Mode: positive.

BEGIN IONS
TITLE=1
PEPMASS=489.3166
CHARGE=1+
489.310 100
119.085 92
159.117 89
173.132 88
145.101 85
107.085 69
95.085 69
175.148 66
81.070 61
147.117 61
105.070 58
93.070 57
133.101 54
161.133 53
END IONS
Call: Fragments with one fitting formula: 173.132 C13H17+, 159.117 C12H15+, 145.101 C11H13+, 119.085 C9H11+, 107.085 C8H11+. Tentative formulas, best first: C24H45N2O8+, score 0.26. Eluted at 3.4 min.

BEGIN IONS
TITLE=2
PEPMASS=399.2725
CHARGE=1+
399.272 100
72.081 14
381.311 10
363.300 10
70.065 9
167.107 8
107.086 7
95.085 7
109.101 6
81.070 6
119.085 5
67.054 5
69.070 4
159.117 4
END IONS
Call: Fragments with one fitting formula: 109.101 C8H13+, 107.086 C8H11+, 95.085 C7H11+, 72.081 C4H10N+, 70.065 C4H8N+. Possible markers: 70.065 (proline immonium). Eluted at 3.5 min.

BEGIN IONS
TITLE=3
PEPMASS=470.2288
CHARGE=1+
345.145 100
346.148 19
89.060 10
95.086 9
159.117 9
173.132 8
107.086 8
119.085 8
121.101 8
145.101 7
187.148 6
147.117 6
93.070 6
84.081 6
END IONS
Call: Fragments with one fitting formula: 173.132 C13H17+, 159.117 C12H15+, 107.086 C8H11+, 95.086 C7H11+, 89.060 C4H9O2+. Tentative formulas, best first: C25H32N3O6+, score 0.22. Eluted at 3.4 min.

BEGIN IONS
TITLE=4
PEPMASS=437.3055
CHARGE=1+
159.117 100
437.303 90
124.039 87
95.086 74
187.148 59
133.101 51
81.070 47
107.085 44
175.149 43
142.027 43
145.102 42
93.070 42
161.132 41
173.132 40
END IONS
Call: Fragments with one fitting formula: 159.117 C12H15+, 133.101 C10H13+, 107.085 C8H11+, 95.086 C7H11+, 81.070 C6H9+. Eluted at 3.5 min.

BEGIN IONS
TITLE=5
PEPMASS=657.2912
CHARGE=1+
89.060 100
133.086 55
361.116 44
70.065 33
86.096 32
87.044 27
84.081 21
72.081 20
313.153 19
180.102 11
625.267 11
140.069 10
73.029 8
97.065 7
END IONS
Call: Mass differences fit CH4O to 625.267. Tentative composition C34H42N4NaO8+. Another ion of the same compound would help confirm this. Confidence 0.58. Eluted at 3.5 min.

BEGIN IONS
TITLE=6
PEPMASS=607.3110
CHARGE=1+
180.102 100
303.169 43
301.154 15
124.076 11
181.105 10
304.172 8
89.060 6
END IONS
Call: Tentative composition C30H48NaO11+. Another ion of the same compound would help confirm this. Some main peaks are unassigned, so the spectrum may be mixed. Eluted at 3.5 min.

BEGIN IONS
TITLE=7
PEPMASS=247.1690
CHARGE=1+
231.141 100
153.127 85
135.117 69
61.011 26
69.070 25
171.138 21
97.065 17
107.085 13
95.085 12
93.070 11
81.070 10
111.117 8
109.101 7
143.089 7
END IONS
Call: Ion formula C16H23O2+; adduct and structure open. Confidence 0.98. Eluted at 3.5 min.
Structure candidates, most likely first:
10-phenoxydecanoic acid, O=C(O)CCCCCCCCCOc1ccccc1 as [M+H-H2O]+ 0.06
C=CCCCCCCCC(=O)Oc1ccccc1 as [M+H]+ (in silico) 0.05
something else 0.89

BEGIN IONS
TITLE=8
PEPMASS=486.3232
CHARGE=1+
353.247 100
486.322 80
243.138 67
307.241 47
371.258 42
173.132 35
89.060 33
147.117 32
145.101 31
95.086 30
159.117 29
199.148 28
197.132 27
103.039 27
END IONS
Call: Tentative composition C29H44NO5+. Confidence 0.56. Eluted at 3.5 min.

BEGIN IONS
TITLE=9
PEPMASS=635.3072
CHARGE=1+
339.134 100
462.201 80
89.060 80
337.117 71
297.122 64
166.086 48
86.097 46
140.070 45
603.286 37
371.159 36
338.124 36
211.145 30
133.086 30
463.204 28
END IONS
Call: Peaks explained: 462.201 C26H28N3O5+, 339.134 C19H19N2O4+, 337.117 C19H17N2O4+, 297.122 C17H17N2O3+, 166.086 C9H12NO2+, 86.097 C5H12N+. Likely formula C34H42N4O8 ([M+H]+, ion C34H43N4O8+). Likely class: Tetrapyrroles and derivatives. Confidence 0.88. Eluted at 3.5 min.
Structure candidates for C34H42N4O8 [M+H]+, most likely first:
CCC1=C(C)C(Cc2[nH]c(C3c4[nH]c(CC5NC(=O)C(C)=C5CCO)c(C)c4C(=O)C3C(=O)OC)c(CCC(=O)O)c2C)NC1=O (in silico) 0.12
something else 0.88

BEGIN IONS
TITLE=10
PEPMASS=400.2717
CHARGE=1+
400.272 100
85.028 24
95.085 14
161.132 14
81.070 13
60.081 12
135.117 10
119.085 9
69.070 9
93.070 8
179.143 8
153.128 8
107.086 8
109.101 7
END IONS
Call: Likely formula C21H37NO6 ([M+H]+, ion C21H38NO6+). Confidence 0.89. Eluted at 3.4 min.

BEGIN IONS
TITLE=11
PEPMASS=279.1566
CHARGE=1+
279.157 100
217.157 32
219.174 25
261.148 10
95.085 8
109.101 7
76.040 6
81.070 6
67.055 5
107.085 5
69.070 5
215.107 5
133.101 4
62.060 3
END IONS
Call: Tentative composition C14H24NaO4+. Another ion of the same compound would help confirm this. Confidence 0.88. Eluted at 3.4 min.

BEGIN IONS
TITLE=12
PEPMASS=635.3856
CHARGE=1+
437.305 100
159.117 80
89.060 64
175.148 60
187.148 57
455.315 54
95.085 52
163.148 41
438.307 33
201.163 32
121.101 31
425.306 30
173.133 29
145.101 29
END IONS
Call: Fragments with one fitting formula: 163.148 C12H19+, 159.117 C12H15+, 121.101 C9H13+, 95.085 C7H11+, 89.060 C4H9O2+. Possible markers: 89.060 (polyethylene glycol unit). Eluted at 3.5 min.

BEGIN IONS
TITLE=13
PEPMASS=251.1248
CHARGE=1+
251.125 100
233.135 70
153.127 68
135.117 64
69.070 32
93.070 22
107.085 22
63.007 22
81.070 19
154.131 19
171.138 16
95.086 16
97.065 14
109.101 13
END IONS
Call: Likely formula C12H20O4 ([M+Na]+, ion C12H20NaO4+). This scan alone may not settle the call. Confidence 0.87. Eluted at 3.5 min.

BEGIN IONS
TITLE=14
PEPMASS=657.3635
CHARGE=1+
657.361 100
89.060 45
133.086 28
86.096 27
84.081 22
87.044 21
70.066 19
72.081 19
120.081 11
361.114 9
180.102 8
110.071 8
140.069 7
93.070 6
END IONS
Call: Fragments with one fitting formula: 133.086 C6H13O3+, 89.060 C4H9O2+, 87.044 C4H7O2+, 86.096 C5H12N+, 84.081 C5H10N+. Possible markers: 133.086 (polyethylene glycol unit), 89.060 (polyethylene glycol unit), 86.096 (leucine or isoleucine immonium). Eluted at 3.5 min.

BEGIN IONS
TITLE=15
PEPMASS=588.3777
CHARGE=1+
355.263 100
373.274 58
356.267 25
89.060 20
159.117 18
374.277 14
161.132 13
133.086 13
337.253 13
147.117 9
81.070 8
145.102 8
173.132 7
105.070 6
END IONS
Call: Likely formula C30H50O10 ([M+NH4]+, ion C30H54NO10+). Some main peaks are unassigned, so the spectrum may be mixed. Eluted at 3.5 min.

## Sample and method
Source: Mus musculus
Mass spectrometer: Q Exactive
Preparation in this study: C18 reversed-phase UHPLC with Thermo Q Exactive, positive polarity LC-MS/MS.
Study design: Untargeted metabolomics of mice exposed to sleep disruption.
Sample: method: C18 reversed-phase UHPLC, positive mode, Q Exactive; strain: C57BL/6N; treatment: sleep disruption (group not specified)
Title: ONR MouseStudy
